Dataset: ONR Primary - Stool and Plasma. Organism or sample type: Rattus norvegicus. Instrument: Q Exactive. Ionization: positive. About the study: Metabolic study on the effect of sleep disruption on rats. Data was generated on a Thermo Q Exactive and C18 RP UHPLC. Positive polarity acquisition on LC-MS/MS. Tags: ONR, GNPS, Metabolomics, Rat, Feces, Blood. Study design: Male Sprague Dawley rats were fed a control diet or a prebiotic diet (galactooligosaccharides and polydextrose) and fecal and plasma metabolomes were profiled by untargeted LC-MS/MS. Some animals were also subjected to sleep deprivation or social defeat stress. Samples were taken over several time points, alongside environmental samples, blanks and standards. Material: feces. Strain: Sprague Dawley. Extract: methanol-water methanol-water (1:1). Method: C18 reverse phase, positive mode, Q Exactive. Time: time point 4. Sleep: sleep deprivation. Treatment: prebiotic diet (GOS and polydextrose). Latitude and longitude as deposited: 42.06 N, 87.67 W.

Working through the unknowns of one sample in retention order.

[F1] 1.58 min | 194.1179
58.0660:162[C3H8N+ (loss of C8H8O2)] 84.9602:33 135.0443:583[C8H7O2+ (loss of C3H9N)] 136.0478:31 194.1179:999[precursor]
Result: [M]+ of C11H16NO2; best candidate, uncertain: (4-carboxyphenyl)methyl-trimethylazanium, C[N+](C)(C)Cc1ccc(C(=O)O)cc1. (p = 0.57).
Structure candidates for C11H16NO2 [M]+, most likely first: 0.57 (4-carboxyphenyl)methyl-trimethylazanium, C[N+](C)(C)Cc1ccc(C(=O)O)cc1; 0.06 (3-carboxyphenyl)methyl-trimethylazanium, C[N+](C)(C)Cc1cccc(C(=O)O)c1; 0.37 not listed

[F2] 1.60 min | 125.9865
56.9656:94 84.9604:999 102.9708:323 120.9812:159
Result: Likely calcium adduct ion: CaC3H4NO2+. (p = 0.65)

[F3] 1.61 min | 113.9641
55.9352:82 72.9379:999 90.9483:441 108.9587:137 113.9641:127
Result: Likely inorganic or metal-containing ion. (p = 0.80)

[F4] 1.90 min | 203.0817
51.9806:43 67.0341:56 68.0078:63 86.0970:282 112.1126:166 129.1389:160 130.0654:69[C9H8N+ (loss of C2H3NO2)] 143.1180:155 146.1178:117 157.0764:999[C10H9N2+ (loss of CH2O2)] 188.8336:65 192.9094:85 198.2096:63 203.0814:723[precursor]
Result: Likely formula C11H10N2O2 ([M+H]+, ion C11H11N2O2+). (p = 0.87)

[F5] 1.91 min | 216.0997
70.0660:106[C4H8N+ (loss of C7H7NaO2)] 82.0982:51 84.0816:61[C5H10N+ (loss of C6H5NaO2)] 86.0972:96[C5H12N+ (loss of C6H3NaO2)] 103.9798:49 157.0263:999[C8H6NaO2+ (loss of C3H9N)] 158.0291:68 216.1002:190[precursor]
Result: Likely formula C11H15NO2 ([M+Na]+, ion C11H15NNaO2+). A better scan would help confirm this. (p = 0.71)

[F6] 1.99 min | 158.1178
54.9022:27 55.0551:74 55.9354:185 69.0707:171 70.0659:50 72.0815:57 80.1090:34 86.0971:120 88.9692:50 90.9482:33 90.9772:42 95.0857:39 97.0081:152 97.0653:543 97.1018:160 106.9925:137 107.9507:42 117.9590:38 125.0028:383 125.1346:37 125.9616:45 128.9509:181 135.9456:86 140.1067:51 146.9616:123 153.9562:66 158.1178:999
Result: Composition C8H16NO2+; not identified further. A better scan would help confirm this.

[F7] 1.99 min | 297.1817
70.0661:50[C4H8N+] 94.8660:44 97.0765:89[C5H9N2+] 111.8649:44 120.0808:96[C8H10N+ (loss of C7H15NO4)] 136.0762:79[C8H10NO+ (loss of C7H15NO3)] 143.8624:51 197.1291:198[C10H17N2O2+ (loss of C5H8O2)] 255.0708:51 297.1818:999[precursor]
Result: Tentative composition C15H25N2O4+. A better scan would help confirm this. (p = 0.77)

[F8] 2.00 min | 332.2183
72.0816:148[C4H10N+] 74.0609:72[C3H8NO+] 79.0081:49 83.9294:49 86.0971:121[C5H12N+] 95.9446:45 101.0714:203[C4H9N2O+] 129.1026:123[C6H13N2O+] 144.9596:50 150.1389:47 173.1287:999[C8H17N2O2+ (loss of C7H13NO3)] 187.1443:239[C9H19N2O2+ (loss of C6H11NO3)] 201.1232:192[C9H17N2O3+ (loss of C6H13NO2)] 263.2580:57
Result: Likely formula C15H29N3O5 ([M+H]+, ion C15H30N3O5+). (p = 0.97).
Structure candidates for C15H29N3O5 [M+H]+, most likely first: 0.21 Thr-Val-Leu, CC(C)CC(NC(=O)C(NC(=O)C(N)C(C)O)C(C)C)C(=O)O; 0.09 Thr-Val-Ile, CCC(C)C(NC(=O)C(NC(=O)C(N)C(C)O)C(C)C)C(=O)O; 0.70 not listed

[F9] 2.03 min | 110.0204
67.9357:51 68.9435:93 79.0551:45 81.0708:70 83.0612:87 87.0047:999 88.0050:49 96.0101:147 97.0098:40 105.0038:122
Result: Likely magnesium adduct ion: MgC2H4N3O+. A better scan would help confirm this. (p = 0.90)

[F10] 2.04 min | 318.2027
60.0452:84[C2H6NO+] 70.0658:60[C4H8N+] 72.0814:249[C4H10N+] 84.0811:46[C5H10N+] 86.0971:144[C5H12N+] 87.0559:97[C3H7N2O+] 114.0920:54[C6H12NO+] 120.0814:53[C8H10N+ (loss of C6H18N2O5)] 132.1018:52[C6H14NO2+ (loss of C8H14N2O3)] 159.1129:999[C7H15N2O2+ (loss of C7H13NO3)] 173.1286:180[C8H17N2O2+ (loss of C6H11NO3)] 187.1085:227[C8H15N2O3+ (loss of C6H13NO2)] 188.1103:44
Result: [M+H]+ of C14H27N3O5; a weak lead is Ser-Val-Leu, CC(C)CC(NC(=O)C(NC(=O)C(N)CO)C(C)C)C(=O)O or something close to it. (p = 0.52).
Structure candidates for C14H27N3O5 [M+H]+, most likely first: 0.20 Ser-Val-Ile, CCC(C)C(NC(=O)C(NC(=O)C(N)CO)C(C)C)C(=O)O; 0.15 Ser-Val-Leu, CC(C)CC(NC(=O)C(NC(=O)C(N)CO)C(C)C)C(=O)O; 0.07 Ser-Leu-Val, CC(C)CC(NC(=O)C(N)CO)C(=O)NC(C(=O)O)C(C)C; 0.58 not listed

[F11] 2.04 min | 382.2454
66.9222:66 86.0971:438[C5H12N+] 110.0717:467[C5H8N3+] 115.9724:58 126.0815:59 156.0771:999[C6H10N3O2+] 173.1287:225[C8H17N2O2+] 199.1812:110[C11H23N2O+ (loss of C7H9N3O3)] 200.1847:78 223.1557:76[C11H19N4O+ (loss of C7H13NO3)] 236.7861:58 251.1491:57
Result: [M+H]+ of C18H31N5O4; a weak lead is CCC(C)C(NC(=O)C(Cc1cnc[nH]1)NC(=O)C(N)CC(C)C)C(=O)O or something close to it. A better scan would help confirm this. (p = 0.51)

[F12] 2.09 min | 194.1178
58.0660:172[C3H8N+ (loss of C8H8O2)] 84.9605:32 107.0492:21[C7H7O+ (loss of C4H9NO)] 135.0442:526[C8H7O2+ (loss of C3H9N)] 136.0478:40 194.1177:999[precursor]
Result: [M]+ of C11H16NO2; best candidate, uncertain: (4-carboxyphenyl)methyl-trimethylazanium, C[N+](C)(C)Cc1ccc(C(=O)O)cc1. (p = 0.57).
Structure candidates for C11H16NO2 [M]+, most likely first: 0.57 (4-carboxyphenyl)methyl-trimethylazanium, C[N+](C)(C)Cc1ccc(C(=O)O)cc1; 0.06 (3-carboxyphenyl)methyl-trimethylazanium, C[N+](C)(C)Cc1cccc(C(=O)O)c1; 0.37 not listed

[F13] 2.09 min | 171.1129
72.0816:999[C4H10N+ (loss of C4H5NO2)] 86.0971:288[C5H12N+ (loss of C3H3NO2)] 89.0716:54[C3H9N2O+ (loss of C5H6O)] 107.9511:50 125.9614:50 130.9668:60 143.1179:252[C7H15N2O+ (loss of CO)] 148.9772:194
Result: Likely formula C8H14N2O2 ([M+H]+, ion C8H15N2O2+). (p = 0.72).
Structure candidates for C8H14N2O2 [M+H]+, most likely first: 0.10 2-methyl-5-propan-2-yl-2,5-dihydropyrazine-3,6-diol, CC1N=C(O)C(C(C)C)N=C1O; 0.04 3-(2-methylpropyl)piperazine-2,5-dione, CC(C)CC1NC(=O)CNC1=O; 0.86 not listed

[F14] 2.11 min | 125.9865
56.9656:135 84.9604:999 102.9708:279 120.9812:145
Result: Likely calcium adduct ion: CaC3H4NO2+. (p = 0.65)

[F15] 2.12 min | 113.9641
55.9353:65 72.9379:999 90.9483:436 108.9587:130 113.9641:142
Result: Likely inorganic or metal-containing ion. (p = 0.80)

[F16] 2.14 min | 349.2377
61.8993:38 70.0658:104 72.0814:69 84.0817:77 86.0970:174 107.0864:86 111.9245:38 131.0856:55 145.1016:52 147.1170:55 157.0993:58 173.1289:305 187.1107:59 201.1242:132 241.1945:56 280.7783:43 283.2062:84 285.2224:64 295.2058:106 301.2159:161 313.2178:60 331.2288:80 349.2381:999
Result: Precursor loses H2O to 331.2288, 2 H2O to 313.2178, 3 H2O to 295.2058, CH2O2 + H2O to 285.2224. Fragments with one fitting formula: 173.1289 C8H17N2O2+, 147.1170 C11H15+, 145.1016 C11H13+, 131.0856 C10H11+, 107.0864 C8H11+, 86.0970 C5H12N+, 72.0814 C4H10N+, 70.0658 C4H8N+.

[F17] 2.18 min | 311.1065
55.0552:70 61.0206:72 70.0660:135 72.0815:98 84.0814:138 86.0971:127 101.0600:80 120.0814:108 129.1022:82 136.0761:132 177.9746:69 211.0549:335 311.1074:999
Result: Fragments with one fitting formula: 136.0761 C8H10NO+, 120.0814 C8H10N+, 101.0600 C5H9O2+, 86.0971 C5H12N+, 84.0814 C5H10N+, 72.0815 C4H10N+, 70.0660 C4H8N+. Candidate ion formulas, none certain: C14H19N2O4S+ 0.12.

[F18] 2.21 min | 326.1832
57.9613:41 64.9695:43 70.0657:63[C4H8N+] 72.0816:65[C4H10N+] 86.0971:320[C5H12N+] 87.1041:45 89.0607:59 103.0902:46 110.0717:999[C5H8N3+] 138.0667:129[C6H8N3O+ (loss of C8H16N2O3)] 161.1716:54 166.0613:549[C7H8N3O2+ (loss of C7H16N2O2)] 195.0880:130[C8H11N4O2+ (loss of C6H13NO2)] 213.0986:865[C8H13N4O3+ (loss of C6H11NO)] 223.1561:108[C11H19N4O+ (loss of C3H5NO3)] 234.1238:151[C12H16N3O2+ (loss of C2H8N2O2)] 251.1505:388[C12H19N4O2+ (loss of C2H5NO2)] 252.7377:51 291.1456:143[C14H19N4O3+ (loss of H2O + NH3)]
Result: Likely formula C14H23N5O4 ([M+H]+, ion C14H24N5O4+). (p = 0.72).
Structure candidates for C14H23N5O4 [M+H]+, most likely first: 0.12 CC(C)CC(N)C(=O)NC(Cc1cnc[nH]1)C(=O)NCC(=O)O; 0.12 CCC(C)C(N)C(=O)NC(Cc1cnc[nH]1)C(=O)NCC(=O)O; 0.76 not listed

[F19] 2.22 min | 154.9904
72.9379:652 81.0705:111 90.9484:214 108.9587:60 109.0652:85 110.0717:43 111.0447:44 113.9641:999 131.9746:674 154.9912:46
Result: Likely inorganic or metal-containing ion. (p = 0.80)
